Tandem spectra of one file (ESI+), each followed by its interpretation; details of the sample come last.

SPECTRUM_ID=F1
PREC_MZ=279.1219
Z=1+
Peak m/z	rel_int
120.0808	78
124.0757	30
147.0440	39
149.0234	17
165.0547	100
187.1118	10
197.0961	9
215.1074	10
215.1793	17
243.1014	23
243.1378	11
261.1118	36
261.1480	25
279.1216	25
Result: Precursor loses H2O to 261.1118, 2 H2O to 243.1014. By mass alone: 120.0808 C8H10N+. Commonly read as 120.0808 (phenylalanine immonium), though other structures fit. RT 2.8 min.

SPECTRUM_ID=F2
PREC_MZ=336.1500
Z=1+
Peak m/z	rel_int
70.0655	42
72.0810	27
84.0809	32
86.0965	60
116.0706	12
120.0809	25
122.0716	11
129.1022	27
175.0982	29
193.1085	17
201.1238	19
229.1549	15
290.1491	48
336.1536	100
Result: By mass alone: 120.0809 C8H10N+, 116.0706 C5H10NO2+, 86.0965 C5H12N+, 84.0809 C5H10N+, 72.0810 C4H10N+, 70.0655 C4H8N+. Commonly read as 120.0809 (phenylalanine immonium), 86.0965 (leucine or isoleucine immonium), 84.0809 (lysine or pipecolate immonium), though other structures fit. RT 1.9 min.

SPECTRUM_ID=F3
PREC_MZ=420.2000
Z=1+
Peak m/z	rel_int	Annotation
70.0655	14	C4H8N+
71.0859	14	C5H11+
72.0811	13	C4H10N+
84.0446	18	C4H6NO+
84.0810	12	C5H10N+
85.1014	9	C6H13+
86.0966	21	C5H12N+
88.0395	8	C3H6NO2+
130.0500	100	C5H8NO3+
149.0234	14	C8H5O3+
166.0727	19
335.1047	11
361.0848	14
397.1052	9
Result: Tentative composition C22H30NO7+. The call may need more than this one scan. RT 2.4 min.
Possible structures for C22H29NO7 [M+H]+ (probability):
- 27% O=C(O)C1OC(Oc2ccc3c(c2)C24CCCCC2C(C3)NCC4)C(O)C(O)C1O
- 3% O=C(O)C1OC(Oc2ccc3c(c2)C24CCNC(CC2)CC4CC3)C(O)C(O)C1O
- 70% something else

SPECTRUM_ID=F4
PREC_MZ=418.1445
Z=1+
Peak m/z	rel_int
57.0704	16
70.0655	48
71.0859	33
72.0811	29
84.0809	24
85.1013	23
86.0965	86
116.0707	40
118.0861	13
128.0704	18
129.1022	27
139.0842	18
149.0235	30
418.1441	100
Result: Candidate ion formulas, none certain: C16H24N3O10+ (score 0.24, explains 96%); C20H24N3O5S+ (score 0.13, explains 96%). By mass alone: 118.0861 C5H12NO2+, 116.0707 C5H10NO2+, 86.0965 C5H12N+, 85.1013 C6H13+, 84.0809 C5H10N+, 72.0811 C4H10N+, 71.0859 C5H11+, 70.0655 C4H8N+, 57.0704 C4H9+. Commonly read as 86.0965 (leucine or isoleucine immonium), 84.0809 (lysine or pipecolate immonium), 70.0655 (proline immonium), though other structures fit. RT 2.1 min.

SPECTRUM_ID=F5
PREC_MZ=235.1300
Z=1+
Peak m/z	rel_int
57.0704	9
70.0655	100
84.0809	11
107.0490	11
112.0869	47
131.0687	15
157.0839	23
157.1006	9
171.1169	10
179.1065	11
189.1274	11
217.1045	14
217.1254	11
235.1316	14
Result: Precursor loses C6H6 to 157.0839. By mass alone: 84.0809 C5H10N+, 70.0655 C4H8N+, 57.0704 C4H9+. Commonly read as 70.0655 (proline immonium), though other structures fit. RT 2.3 min.

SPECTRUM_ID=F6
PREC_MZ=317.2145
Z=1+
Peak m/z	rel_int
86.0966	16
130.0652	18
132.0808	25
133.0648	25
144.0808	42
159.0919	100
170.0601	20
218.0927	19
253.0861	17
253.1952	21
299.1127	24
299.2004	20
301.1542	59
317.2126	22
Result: By mass alone: 86.0966 C5H12N+. Commonly read as 86.0966 (leucine or isoleucine immonium), though other structures fit. RT 2.5 min.

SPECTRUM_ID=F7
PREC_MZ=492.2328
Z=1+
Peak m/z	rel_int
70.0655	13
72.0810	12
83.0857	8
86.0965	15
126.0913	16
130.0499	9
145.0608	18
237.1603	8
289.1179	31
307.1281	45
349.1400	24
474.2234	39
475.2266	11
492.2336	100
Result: Candidate ion formulas, none certain: C24H34N3O8+ (score 0.25, explains 95%); C22H35N3NaO8+ (score 0.15, explains 100%). Precursor loses H2O to 474.2234. By mass alone: 130.0499 C5H8NO3+, 86.0965 C5H12N+, 83.0857 C6H11+, 72.0810 C4H10N+, 70.0655 C4H8N+. Commonly read as 86.0965 (leucine or isoleucine immonium), 70.0655 (proline immonium), though other structures fit. RT 2.6 min.

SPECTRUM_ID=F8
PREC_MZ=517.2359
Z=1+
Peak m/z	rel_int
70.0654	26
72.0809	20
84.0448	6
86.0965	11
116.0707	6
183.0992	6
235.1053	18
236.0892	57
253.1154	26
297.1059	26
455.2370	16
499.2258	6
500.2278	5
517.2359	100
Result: Precursor loses H2O to 499.2258. By mass alone: 116.0707 C5H10NO2+, 86.0965 C5H12N+, 84.0448 C4H6NO+, 72.0809 C4H10N+, 70.0654 C4H8N+. Commonly read as 86.0965 (leucine or isoleucine immonium), 70.0654 (proline immonium), though other structures fit. RT 1.4 min.

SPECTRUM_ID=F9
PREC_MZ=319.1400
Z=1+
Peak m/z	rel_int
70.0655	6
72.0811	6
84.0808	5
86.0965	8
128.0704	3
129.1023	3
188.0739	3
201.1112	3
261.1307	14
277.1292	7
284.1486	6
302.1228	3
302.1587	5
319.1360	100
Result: Precursor loses C2H2O to 277.1292. By mass alone: 86.0965 C5H12N+, 84.0808 C5H10N+, 72.0811 C4H10N+, 70.0655 C4H8N+. Commonly read as 86.0965 (leucine or isoleucine immonium), 84.0808 (lysine or pipecolate immonium), 70.0655 (proline immonium), though other structures fit. RT 1.6 min.

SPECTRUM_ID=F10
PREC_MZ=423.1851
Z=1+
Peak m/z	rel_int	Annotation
70.0654	29	C4H8N+
72.0810	22	C4H10N+
83.0604	23	C4H7N2+
84.0445	55	C4H6NO+
86.0965	20	C5H12N+
116.0706	19	C5H10NO2+
120.0807	85	C8H10N+
129.1023	20	C6H13N2O+
166.0863	100	C9H12NO2+
195.0767	16	C9H11N2O3+
212.1030	51	C9H14N3O3+
240.0973	24	C10H14N3O4+
294.1931	20	C16H26N2O3+•
405.1761	25	C19H25N4O6+ (loss of H2O)
Result: Ion C19H27N4O7+, likely [M+H]+ of C19H26N4O7; structure open. RT 1.5 min.
Possible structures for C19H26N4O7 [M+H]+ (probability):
- 27% Gln-Glu-Phe, NC(=O)CCC(N)C(=O)NC(CCC(=O)O)C(=O)NC(Cc1ccccc1)C(=O)O
- 10% Glu-Gln-Phe, NC(=O)CCC(NC(=O)C(N)CCC(=O)O)C(=O)NC(Cc1ccccc1)C(=O)O
- 63% something else

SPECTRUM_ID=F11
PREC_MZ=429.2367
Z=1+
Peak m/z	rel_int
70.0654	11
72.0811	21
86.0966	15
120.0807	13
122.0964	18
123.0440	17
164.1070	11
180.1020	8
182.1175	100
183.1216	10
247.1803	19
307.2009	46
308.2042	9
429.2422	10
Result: Candidate ion formulas, none certain: C24H33N2O5+ (score 0.10, explains 92%). By mass alone: 122.0964 C8H12N+, 120.0807 C8H10N+, 86.0966 C5H12N+, 72.0811 C4H10N+, 70.0654 C4H8N+. RT 2.3 min.

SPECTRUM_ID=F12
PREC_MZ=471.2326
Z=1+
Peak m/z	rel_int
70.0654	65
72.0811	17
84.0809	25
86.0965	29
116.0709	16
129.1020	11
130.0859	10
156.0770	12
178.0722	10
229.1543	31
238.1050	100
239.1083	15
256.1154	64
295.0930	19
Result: Candidate ion formulas, none certain: C22H35N2O9+ (score 0.09, explains 95%). By mass alone: 116.0709 C5H10NO2+, 86.0965 C5H12N+, 84.0809 C5H10N+, 72.0811 C4H10N+, 70.0654 C4H8N+. Commonly read as 86.0965 (leucine or isoleucine immonium), 84.0809 (lysine or pipecolate immonium), 70.0654 (proline immonium), though other structures fit. RT 1.6 min.

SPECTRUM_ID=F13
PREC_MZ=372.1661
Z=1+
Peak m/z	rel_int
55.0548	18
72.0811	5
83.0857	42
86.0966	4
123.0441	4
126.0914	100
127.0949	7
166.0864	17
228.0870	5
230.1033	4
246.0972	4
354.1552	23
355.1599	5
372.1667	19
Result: Candidate ion formulas, none certain: C17H26NO8+ (score 0.72, explains 93%). Assuming C17H26NO8+: fragment formulas: 354.1552 C17H24NO7+, 228.0870 C10H14NO5+, 166.0864 C9H12NO2+, 126.0914 C7H12NO+, 123.0441 C7H7O2+, 86.0966 C5H12N+, 83.0857 C6H11+, 72.0811 C4H10N+, 55.0548 C4H7+. Precursor loses H2O to 354.1552. RT 2.5 min.

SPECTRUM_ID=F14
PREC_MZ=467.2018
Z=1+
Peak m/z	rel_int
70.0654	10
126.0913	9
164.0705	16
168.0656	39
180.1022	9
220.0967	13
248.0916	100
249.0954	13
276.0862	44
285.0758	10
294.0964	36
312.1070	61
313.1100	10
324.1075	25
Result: Candidate ion formulas, none certain: C22H31N2O9+ (score 0.15, explains 93%). By mass alone: 70.0654 C4H8N+. RT 2.7 min.

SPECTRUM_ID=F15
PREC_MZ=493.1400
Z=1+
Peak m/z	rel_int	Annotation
72.0811	10	C4H10N+
86.0966	20	C5H12N+
88.0217	10	C3H6NS+
99.0554	9	C4H7N2O+
107.0492	31	C7H7O+
132.0476	9	C5H10NOS+
142.0864	14	C7H12NO2+
159.0588	32	C6H11N2OS+
175.0540	10
183.0420	9
184.0970	17	C9H14NO3+
261.1265	37
395.1639	100	C19H27N2O5S+ (loss of H3PO4)
396.1670	23
Result: Ion C19H30N2O9PS+, likely [M+H]+ of C19H29N2O9PS; structure open. Likely class: Carboxylic acids and derivatives. RT 2.3 min.
Possible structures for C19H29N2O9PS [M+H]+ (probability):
- 19% CC(C)(COP(=O)(O)O)C(O)C(=O)NCCC(=O)NCCSC(=O)Cc1ccc(O)cc1 (in silico)
- 81% something else

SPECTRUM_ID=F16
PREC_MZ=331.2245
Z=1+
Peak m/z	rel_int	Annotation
84.0809	100	C5H10N+
85.0649	23	C5H9O+
86.0601	17	C4H8NO+
86.0965	51	C5H12N+
123.0441	16	C7H7O2+
129.1022	53	C6H13N2O+
130.0863	37	C6H12NO2+
146.0600	12	C9H8NO+
147.1129	20	C6H15N2O2+
173.1285	39	C8H17N2O2+
201.1234	14	C9H17N2O3+
295.2032	31	C16H27N2O3+ (loss of 2 H2O)
313.2147	14	C16H29N2O4+ (loss of H2O)
331.2234	75	C16H31N2O5+ (precursor)
Result: Tentative composition C16H31N2O5+. RT 2.2 min.

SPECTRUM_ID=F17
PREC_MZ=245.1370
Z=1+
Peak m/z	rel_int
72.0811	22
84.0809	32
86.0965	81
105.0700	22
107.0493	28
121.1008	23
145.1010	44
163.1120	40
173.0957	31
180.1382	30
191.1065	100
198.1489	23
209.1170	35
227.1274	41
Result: Precursor loses H2O to 227.1274, 2 H2O to 209.1170, 3 H2O to 191.1065. By mass alone: 145.1010 C11H13+, 105.0700 C8H9+, 86.0965 C5H12N+, 84.0809 C5H10N+, 72.0811 C4H10N+. Commonly read as 86.0965 (leucine or isoleucine immonium), 84.0809 (lysine or pipecolate immonium), though other structures fit. RT 2.1 min.

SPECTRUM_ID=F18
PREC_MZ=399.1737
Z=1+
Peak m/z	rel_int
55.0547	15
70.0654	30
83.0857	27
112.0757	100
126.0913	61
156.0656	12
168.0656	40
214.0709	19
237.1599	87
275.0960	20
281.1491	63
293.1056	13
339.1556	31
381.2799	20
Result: By mass alone: 83.0857 C6H11+, 70.0654 C4H8N+, 55.0547 C4H7+. Commonly read as 70.0654 (proline immonium), though other structures fit. RT 2.7 min.

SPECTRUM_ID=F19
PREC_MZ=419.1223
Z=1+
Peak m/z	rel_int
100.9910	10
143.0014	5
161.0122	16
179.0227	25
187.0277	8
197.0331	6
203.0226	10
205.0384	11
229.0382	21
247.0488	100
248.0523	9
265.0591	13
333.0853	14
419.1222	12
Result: Reads as metal adduct ion. RT 1.6 min.

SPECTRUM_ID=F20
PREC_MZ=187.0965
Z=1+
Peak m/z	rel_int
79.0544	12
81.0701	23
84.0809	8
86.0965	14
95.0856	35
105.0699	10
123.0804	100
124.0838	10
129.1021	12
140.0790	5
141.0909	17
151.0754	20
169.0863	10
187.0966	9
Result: Precursor loses 2 H2O to 151.0754, CH2O2 to 141.0909, CH2O2 + H2O to 123.0804. By mass alone: 95.0856 C7H11+, 84.0809 C5H10N+, 81.0701 C6H9+, 79.0544 C6H7+. RT 1.5 min.

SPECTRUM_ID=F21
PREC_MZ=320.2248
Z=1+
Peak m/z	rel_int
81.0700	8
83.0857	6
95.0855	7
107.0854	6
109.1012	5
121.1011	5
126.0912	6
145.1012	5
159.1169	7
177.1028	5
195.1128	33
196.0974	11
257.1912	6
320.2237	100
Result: By mass alone: 109.1012 C8H13+, 107.0854 C8H11+, 95.0855 C7H11+, 83.0857 C6H11+, 81.0700 C6H9+. RT 2.5 min.

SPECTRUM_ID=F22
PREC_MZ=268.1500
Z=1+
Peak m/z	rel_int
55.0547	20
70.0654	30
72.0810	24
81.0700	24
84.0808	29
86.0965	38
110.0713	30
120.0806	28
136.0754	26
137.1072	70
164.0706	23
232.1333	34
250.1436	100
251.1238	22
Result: Precursor loses NH3 to 251.1238. By mass alone: 86.0965 C5H12N+, 84.0808 C5H10N+, 81.0700 C6H9+, 72.0810 C4H10N+, 70.0654 C4H8N+, 55.0547 C4H7+. Commonly read as 86.0965 (leucine or isoleucine immonium), 84.0808 (lysine or pipecolate immonium), 70.0654 (proline immonium), though other structures fit. RT 1.4 min.

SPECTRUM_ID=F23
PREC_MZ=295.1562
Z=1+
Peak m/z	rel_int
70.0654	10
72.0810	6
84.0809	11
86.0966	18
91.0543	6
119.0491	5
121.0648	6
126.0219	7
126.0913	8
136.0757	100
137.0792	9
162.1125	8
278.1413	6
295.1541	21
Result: By mass alone: 91.0543 C7H7+, 86.0966 C5H12N+, 84.0809 C5H10N+, 72.0810 C4H10N+, 70.0654 C4H8N+. Commonly read as 86.0966 (leucine or isoleucine immonium), though other structures fit. RT 2.1 min.

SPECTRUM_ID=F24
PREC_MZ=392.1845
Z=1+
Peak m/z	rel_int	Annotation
70.0654	38	C4H8N+
84.0809	30	C5H10N+
86.0966	12	C5H12N+
102.0549	11	C4H8NO2+
116.0706	100	C5H10NO2+
120.0807	96	C8H10N+
130.0862	47	C6H12NO2+
149.0234	31	C8H5O3+
186.0912	10	C12H12NO+
227.1025	9	C10H15N2O4+
249.1231	39	C13H17N2O3+
255.1339	27	C12H19N2O4+
277.1176	27	C14H17N2O4+
311.1958	33
Result: [M+H]+ of C19H25N3O6; probably Phe-Glu-Pro, NC(Cc1ccccc1)C(=O)NC(CCC(=O)O)C(=O)N1CCCC1C(=O)O or a near isomer. Likely class: Carboxylic acids and derivatives. RT 1.7 min.
Possible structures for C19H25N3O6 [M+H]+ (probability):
- 71% Phe-Glu-Pro, NC(Cc1ccccc1)C(=O)NC(CCC(=O)O)C(=O)N1CCCC1C(=O)O
- 29% something else

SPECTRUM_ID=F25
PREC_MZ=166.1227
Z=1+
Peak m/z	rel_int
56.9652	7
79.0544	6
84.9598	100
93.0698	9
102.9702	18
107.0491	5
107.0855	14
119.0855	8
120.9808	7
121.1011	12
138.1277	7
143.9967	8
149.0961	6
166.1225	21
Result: Ion formula C10H16NO+; adduct and structure open. Much of the strong signal is not assigned to this ion. RT 2.6 min.

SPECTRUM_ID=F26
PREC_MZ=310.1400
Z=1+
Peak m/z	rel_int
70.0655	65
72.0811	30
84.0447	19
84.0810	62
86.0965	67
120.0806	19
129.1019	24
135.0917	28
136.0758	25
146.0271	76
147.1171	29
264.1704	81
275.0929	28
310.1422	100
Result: By mass alone: 147.1171 C11H15+, 120.0806 C8H10N+, 86.0965 C5H12N+, 84.0810 C5H10N+, 84.0447 C4H6NO+, 72.0811 C4H10N+, 70.0655 C4H8N+. Commonly read as 120.0806 (phenylalanine immonium), 86.0965 (leucine or isoleucine immonium), 84.0810 (lysine or pipecolate immonium), though other structures fit. RT 1.7 min.

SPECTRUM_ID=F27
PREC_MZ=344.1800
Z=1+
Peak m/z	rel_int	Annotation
70.0655	100	C4H8N+
72.0811	9	C4H10N+
84.0809	8	C5H10N+
86.0965	22	C5H12N+
116.0706	14	C5H10NO2+
129.1022	6	C6H13N2O+
140.0684	6
178.0724	5	C6H12NO5+
183.1122	5	C9H15N2O2+
185.0920	17	C8H13N2O3+
200.1400	13	C9H18N3O2+
213.0871	22	C9H13N2O4+
296.1526	6
344.1790	9	C15H26N3O6+ (precursor)
Result: [M+H]+ of C15H25N3O6; a weak lead is Asp-Pro-Ile, CCC(C)C(NC(=O)C1CCCN1C(=O)C(N)CC(=O)O)C(=O)O or something close to it. RT 1.5 min.
Possible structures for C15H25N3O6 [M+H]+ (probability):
- 24% Asp-Pro-Ile, CCC(C)C(NC(=O)C1CCCN1C(=O)C(N)CC(=O)O)C(=O)O
- 5% Asp-Pro-Leu, CC(C)CC(NC(=O)C1CCCN1C(=O)C(N)CC(=O)O)C(=O)O
- 4% Asp-Ile-Pro, CCC(C)C(NC(=O)C(N)CC(=O)O)C(=O)N1CCCC1C(=O)O
- 3% Pro-Asp-Ile, CCC(C)C(NC(=O)C(CC(=O)O)NC(=O)C1CCCN1)C(=O)O
- 64% something else

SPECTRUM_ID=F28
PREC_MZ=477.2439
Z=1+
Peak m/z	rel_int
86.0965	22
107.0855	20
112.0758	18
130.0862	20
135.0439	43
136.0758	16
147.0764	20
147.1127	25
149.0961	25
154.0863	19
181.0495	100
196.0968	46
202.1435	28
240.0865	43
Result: By mass alone: 107.0855 C8H11+, 86.0965 C5H12N+. Commonly read as 86.0965 (leucine or isoleucine immonium), though other structures fit. RT 1.6 min.

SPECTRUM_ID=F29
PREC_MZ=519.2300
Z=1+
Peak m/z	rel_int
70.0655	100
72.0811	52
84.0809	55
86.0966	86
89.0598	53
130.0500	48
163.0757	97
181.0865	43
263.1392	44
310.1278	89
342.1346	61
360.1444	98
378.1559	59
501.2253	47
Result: By mass alone: 130.0500 C5H8NO3+, 89.0598 C4H9O2+, 86.0966 C5H12N+, 84.0809 C5H10N+, 72.0811 C4H10N+, 70.0655 C4H8N+. Commonly read as 89.0598 (polyethylene glycol unit), 86.0966 (leucine or isoleucine immonium), 84.0809 (lysine or pipecolate immonium), though other structures fit. RT 2.5 min.

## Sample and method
Species: Rattus norvegicus
MS platform: Q Exactive
This injection: material: feces
Data set: ONR RatStudy
